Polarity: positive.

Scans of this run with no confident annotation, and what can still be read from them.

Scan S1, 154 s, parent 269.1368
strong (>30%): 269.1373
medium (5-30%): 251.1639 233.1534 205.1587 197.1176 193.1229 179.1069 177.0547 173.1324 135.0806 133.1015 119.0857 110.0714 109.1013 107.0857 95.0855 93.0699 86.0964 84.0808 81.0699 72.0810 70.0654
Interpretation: By mass alone: 135.0806 C9H11O+, 133.1015 C10H13+, 119.0857 C9H11+, 110.0714 C5H8N3+, 109.1013 C8H13+, 107.0857 C8H11+, 95.0855 C7H11+, 93.0699 C7H9+, 86.0964 C5H12N+, 84.0808 C5H10N+, 81.0699 C6H9+, 72.0810 C4H10N+, 70.0654 C4H8N+. Formula: undetermined. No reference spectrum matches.

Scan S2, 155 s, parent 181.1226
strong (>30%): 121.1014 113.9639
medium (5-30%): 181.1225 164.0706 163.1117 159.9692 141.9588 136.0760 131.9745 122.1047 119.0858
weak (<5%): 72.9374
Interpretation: Ion C11H17O2+, likely [M+H]+ of C11H16O2; structure open. Estimated probability 0.75.
Assigned peaks: 181.1225 = C11H17O2+ (precursor) | 163.1117 = C11H15O+ (loss of H2O) | 121.1014 = C9H13+ (loss of C2H4O2) | 119.0858 = C9H11+ (loss of C2H6O2)

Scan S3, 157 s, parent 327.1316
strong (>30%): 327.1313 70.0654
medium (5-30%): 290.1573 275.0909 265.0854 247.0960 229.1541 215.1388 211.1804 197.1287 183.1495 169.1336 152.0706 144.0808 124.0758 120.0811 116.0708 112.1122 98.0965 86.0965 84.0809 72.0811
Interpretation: Tentative composition C16H20N2NaO4+. Another ion of the same compound would help confirm this. Estimated probability 0.61.
Assigned peaks: 327.1313 = C16H20N2NaO4+ (precursor) | 247.0960 = C14H15O4+ (loss of C2H5N2Na) | 197.1287 = C10H17N2O2+ | 169.1336 = C9H17N2O+ | 152.0706 = C8H10NO2+ | 144.0808 = C10H10N+ | 124.0758 = C7H10NO+ | 120.0811 = C8H10N+ | 116.0708 = C5H10NO2+ | 112.1122 = C7H14N+ | 98.0965 = C6H12N+ | 86.0965 = C5H12N+ | 84.0809 = C5H10N+ | 72.0811 = C4H10N+ | 70.0654 = C4H8N+
